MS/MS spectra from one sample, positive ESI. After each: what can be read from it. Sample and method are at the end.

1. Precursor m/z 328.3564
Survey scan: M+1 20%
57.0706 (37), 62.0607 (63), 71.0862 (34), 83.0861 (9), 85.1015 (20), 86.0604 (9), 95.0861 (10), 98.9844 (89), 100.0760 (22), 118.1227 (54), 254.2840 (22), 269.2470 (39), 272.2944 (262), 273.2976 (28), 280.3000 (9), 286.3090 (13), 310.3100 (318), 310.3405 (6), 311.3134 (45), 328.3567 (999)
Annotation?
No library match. Formula: undetermined. Neutral losses: C4H8 to 272.2944. Low-mass fragments fit 118.1227 C6H16NO+, 100.0760 C5H10NO+, 85.1015 C6H13+, 71.0862 C5H11+, 62.0607 C2H8NO+. RT 13.6 min. CE 30.

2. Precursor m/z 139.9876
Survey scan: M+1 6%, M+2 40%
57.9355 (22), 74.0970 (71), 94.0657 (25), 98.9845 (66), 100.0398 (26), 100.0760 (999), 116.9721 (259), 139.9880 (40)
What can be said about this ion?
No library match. Formula: undetermined. RT 13.6 min. CE 30.

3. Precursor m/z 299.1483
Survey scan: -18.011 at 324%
55.0550 (63, C4H7+), 57.0706 (301, C4H9+), 69.0341 (664, C4H5O+), 69.0704 (88, C5H9+), 71.0499 (66, C4H7O+), 71.0861 (228, C5H11+), 81.0703 (104, C6H9+), 83.0496 (262, C5H7O+), 83.0861 (92, C6H11+), 85.0289 (182, C4H5O2+), 85.1015 (125, C6H13+), 87.0445 (66, C4H7O2+), 95.0857 (120, C7H11+), 97.1017 (73, C7H13+), 103.0392 (88, C4H7O3+), 107.0857 (403, C8H11+), 109.1013 (85, C8H13+), 111.0443 (231, C6H7O2+), 129.0546 (296, C6H9O3+), 135.0804 (999, C9H11O+), 136.0838 (63), 147.0650 (96, C6H11O4+), 184.0994 (256), 185.1031 (422), 186.1108 (120), 231.0970 (112), 257.2671 (68), 257.3029 (281)
Identity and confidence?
Likely formula C15H22O6 ([M+H]+, ion C15H23O6+). This scan alone may not settle the call. (p = 0.90). RT 13.6 min. CE 30.
Possible structures for C15H22O6 [M+H]+ (probability): Cc1ccc(C2OCC(O)C(C(O)C(O)CO)O2)cc1C, p=12% | Cc1ccc(C2OC(CO)C(O)C(C(O)CO)O2)cc1C, p=10% | Cc1ccc(C2OCC(O)C(C(O)C(O)CO)O2)c(C)c1, p=5% | not listed, p=73%

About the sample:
Source: Mus musculus
Mass spectrometer: Thermo Q Exactive Orbitrap
Strain: C57BL/6
Time: day 21 after surgery
Material: kidney
Treatment: sham surgery
Method: positive mode
Dataset: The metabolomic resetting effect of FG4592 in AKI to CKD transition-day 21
